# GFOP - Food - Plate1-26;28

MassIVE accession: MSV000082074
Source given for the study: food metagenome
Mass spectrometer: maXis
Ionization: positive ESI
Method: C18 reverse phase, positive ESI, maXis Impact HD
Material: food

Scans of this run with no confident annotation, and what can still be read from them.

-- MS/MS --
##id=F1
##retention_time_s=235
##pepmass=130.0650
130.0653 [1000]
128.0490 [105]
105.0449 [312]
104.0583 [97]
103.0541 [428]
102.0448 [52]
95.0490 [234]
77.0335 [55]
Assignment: Tentative composition C9H8N+. May be an in-source fragment.

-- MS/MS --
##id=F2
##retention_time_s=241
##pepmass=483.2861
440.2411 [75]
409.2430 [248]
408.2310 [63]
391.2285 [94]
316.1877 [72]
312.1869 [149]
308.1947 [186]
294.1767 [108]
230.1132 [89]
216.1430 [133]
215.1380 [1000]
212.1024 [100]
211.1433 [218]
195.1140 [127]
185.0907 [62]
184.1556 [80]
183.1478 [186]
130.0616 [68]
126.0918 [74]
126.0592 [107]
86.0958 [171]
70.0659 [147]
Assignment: Fragments with one fitting formula: 126.0918 C7H12NO+, 86.0958 C5H12N+, 70.0659 C4H8N+. No confident formula. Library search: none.

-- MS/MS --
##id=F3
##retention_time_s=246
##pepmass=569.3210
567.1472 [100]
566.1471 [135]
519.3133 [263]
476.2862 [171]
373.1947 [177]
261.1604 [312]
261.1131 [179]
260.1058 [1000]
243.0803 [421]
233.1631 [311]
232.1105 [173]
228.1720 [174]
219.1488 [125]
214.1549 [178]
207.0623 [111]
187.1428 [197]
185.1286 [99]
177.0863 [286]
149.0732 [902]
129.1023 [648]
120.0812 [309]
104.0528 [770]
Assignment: Fragments with one fitting formula: 120.0812 C8H10N+. No confident formula. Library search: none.

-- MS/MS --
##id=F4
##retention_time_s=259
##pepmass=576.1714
573.3481 [46]
475.2798 [77]
474.2804 [262]
473.2749 [101]
377.2252 [100]
376.2230 [49]
369.1217 [47]
351.1033 [33]
245.1260 [41]
233.1662 [30]
217.1343 [52]
208.0670 [131]
207.0648 [1000] = C11H11O4+
198.1288 [35]
197.1270 [48]
176.0458 [41]
175.0387 [370] = C10H7O3+
170.1375 [48]
169.1332 [78]
162.0527 [64]
147.0408 [46]
120.0806 [46] = C8H10N+
Assignment: Tentative composition C27H30NO13+. Confidence 0.73.

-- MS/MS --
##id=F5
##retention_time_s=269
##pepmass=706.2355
369.1177 [73] = C17H21O9+
351.1083 [55] = C17H19O8+
208.0683 [112]
207.0647 [1000] = C11H11O4+
175.0383 [120] = C10H7O3+
Assignment: Tentative composition C33H40NO16+. Confidence 0.70.

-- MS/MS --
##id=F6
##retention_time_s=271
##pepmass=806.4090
806.4079 [1000] = C41H56N7O10+ precursor
642.3339 [95]
641.3305 [208]
638.3204 [133]
613.3338 [98]
542.2640 [140]
492.2526 [292]
491.2499 [937]
473.2408 [119]
413.2156 [73]
374.1716 [97]
327.1733 [92]
326.1716 [546]
316.1659 [166] = C17H22N3O3+
298.1572 [78] = C22H20N+
265.1551 [127] = C14H21N2O3+
245.1273 [117] = C14H17N2O2+
227.1021 [657]
199.1083 [135] = C9H15N2O3+
169.0973 [272] = C8H13N2O2+
141.1023 [188] = C7H13N2O+
120.0802 [127] = C8H10N+
Assignment: Likely CC(N)C(=O)N1CCCC1C(=O)NC(Cc1ccccc1)C(=O)N1CCCC1C(=O)NC(CCC(=O)O)C(=O)NC(C(=O)NC(Cc1ccccc1)C(=O)O)C(C)C or a close isomer (C41H55N7O10, [M+H]+). Confidence 0.74.
Possible structures for C41H55N7O10 [M+H]+ (probability): CC(N)C(=O)N1CCCC1C(=O)NC(Cc1ccccc1)C(=O)N1CCCC1C(=O)NC(CCC(=O)O)C(=O)NC(C(=O)NC(Cc1ccccc1)C(=O)O)C(C)C, p=0.74 | none of these, p=0.26

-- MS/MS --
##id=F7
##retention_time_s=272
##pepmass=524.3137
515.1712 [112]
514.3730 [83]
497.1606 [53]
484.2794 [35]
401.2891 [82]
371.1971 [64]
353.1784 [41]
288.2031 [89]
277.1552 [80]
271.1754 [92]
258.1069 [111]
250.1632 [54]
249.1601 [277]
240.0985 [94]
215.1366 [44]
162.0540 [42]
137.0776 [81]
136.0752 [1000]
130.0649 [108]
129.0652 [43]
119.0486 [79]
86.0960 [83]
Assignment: Fragments with one fitting formula: 130.0649 C9H8N+, 86.0960 C5H12N+. No confident formula. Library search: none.

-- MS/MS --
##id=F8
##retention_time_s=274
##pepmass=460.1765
460.1758 [524] = C25H27NNaO6+ precursor
448.1583 [104]
446.1213 [83]
373.1500 [46]
337.1062 [107]
328.1017 [89]
324.1006 [50]
322.1138 [49]
321.1166 [70]
254.0141 [48]
249.1349 [55]
248.1274 [359] = C14H18NO3+
240.0748 [65]
178.0567 [163]
177.0544 [1000] = C10H9O3+
145.0282 [283] = C9H5O2+
Assignment: Tentative composition C25H27NNaO6+. This ion alone may not settle the call. Confidence 0.51.

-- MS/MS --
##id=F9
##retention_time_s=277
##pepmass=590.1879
358.2119 [31]
351.1064 [40] = C17H19O8+
245.1279 [42]
222.0756 [36]
217.1333 [52]
208.0675 [125]
207.0642 [1000] = C11H11O4+
190.0488 [69] = C10H8NO3+
177.0553 [85] = C10H9O3+
176.0422 [47]
175.0396 [254] = C10H7O3+
162.0549 [109] = C9H8NO2+
147.0433 [84] = C9H7O2+
Assignment: Tentative composition C28H32NO13+. Confidence 0.79.

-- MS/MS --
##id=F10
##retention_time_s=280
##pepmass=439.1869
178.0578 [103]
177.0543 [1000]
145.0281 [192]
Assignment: Formula candidates: C24H27N2O6+ (score 0.37, explains 100%). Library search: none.

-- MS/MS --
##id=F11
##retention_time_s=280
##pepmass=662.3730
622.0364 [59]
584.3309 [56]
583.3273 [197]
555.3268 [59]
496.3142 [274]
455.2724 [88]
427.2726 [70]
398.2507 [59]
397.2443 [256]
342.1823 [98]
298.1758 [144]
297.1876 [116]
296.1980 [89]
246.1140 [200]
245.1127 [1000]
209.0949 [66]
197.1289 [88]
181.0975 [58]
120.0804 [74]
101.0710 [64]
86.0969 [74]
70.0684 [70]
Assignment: Fragments with one fitting formula: 120.0804 C8H10N+, 101.0710 C4H9N2O+, 86.0969 C5H12N+. No confident formula. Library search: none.

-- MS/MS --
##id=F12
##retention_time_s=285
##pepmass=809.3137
809.3182 [68] = C41H49N2O15+ precursor
634.2695 [66]
633.2665 [159]
442.2057 [92]
441.2020 [312] = C24H29N2O6+
369.1171 [82] = C17H21O9+
351.1077 [49] = C17H19O8+
291.1334 [61] = C15H19N2O4+
266.1576 [73]
265.1545 [467] = C14H21N2O3+
208.0685 [81]
207.0648 [725] = C11H11O4+
178.0577 [107]
177.0543 [1000] = C10H9O3+
175.0382 [55] = C10H7O3+
145.0286 [82] = C9H5O2+
Assignment: Tentative composition C41H49N2O15+. Confidence 0.85.

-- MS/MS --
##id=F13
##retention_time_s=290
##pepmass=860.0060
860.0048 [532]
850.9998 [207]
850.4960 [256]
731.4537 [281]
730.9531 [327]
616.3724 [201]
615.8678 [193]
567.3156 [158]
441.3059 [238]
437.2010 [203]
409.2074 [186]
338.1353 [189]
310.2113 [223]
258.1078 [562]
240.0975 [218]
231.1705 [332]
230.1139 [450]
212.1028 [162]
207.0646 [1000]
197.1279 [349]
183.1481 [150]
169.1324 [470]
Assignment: No confident formula. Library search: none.

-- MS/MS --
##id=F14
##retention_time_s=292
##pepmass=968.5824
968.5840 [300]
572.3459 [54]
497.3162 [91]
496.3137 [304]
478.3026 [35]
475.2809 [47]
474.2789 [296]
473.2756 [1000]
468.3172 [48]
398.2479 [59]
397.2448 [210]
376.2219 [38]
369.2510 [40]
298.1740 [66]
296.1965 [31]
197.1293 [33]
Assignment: Tentatively CC(C)CC(NC(=O)C(Cc1ccccc1)NC(=O)C1CCCN1C(=O)C1CCCN1C(=O)C(NC(=O)C(NC(=O)C(NC(=O)C1CCCN1C(=O)C(N)C(C)O)C(C)C)C(C)C)C(C)C)C(=O)O or a related isomer (C49H77N9O11, [M+H]+). Confidence 0.51.
Possible structures for C49H77N9O11 [M+H]+ (probability): CC(C)CC(NC(=O)C(Cc1ccccc1)NC(=O)C1CCCN1C(=O)C1CCCN1C(=O)C(NC(=O)C(NC(=O)C(NC(=O)C1CCCN1C(=O)C(N)C(C)O)C(C)C)C(C)C)C(C)C)C(=O)O, p=0.38 | none of these, p=0.62

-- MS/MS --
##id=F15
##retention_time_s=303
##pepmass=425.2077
219.1496 [85] = C13H19N2O+
208.0658 [130]
207.0648 [1000] = C11H11O4+
202.1222 [86] = C13H16NO+
176.0427 [87]
175.0383 [686] = C10H7O3+
157.0376 [33]
148.0471 [33]
147.0441 [227] = C9H7O2+
131.0498 [82] = C9H7O+
119.0499 [117] = C8H7O+
Assignment: [M+H]+ of C24H28N2O5; best candidate, uncertain: COc1cc(C=CC(=O)NCCCCNC(=O)C=Cc2ccccc2)cc(OC)c1O. Confidence 0.63.
Possible structures for C24H28N2O5 [M+H]+ (probability): COc1cc(C=CC(=O)NCCCCNC(=O)C=Cc2ccccc2)cc(OC)c1O, p=0.63 | COc1cc(C=CC(=O)N(CCCCN)C(=O)C=Cc2ccccc2)cc(OC)c1O, p=0.13 | none of these, p=0.24
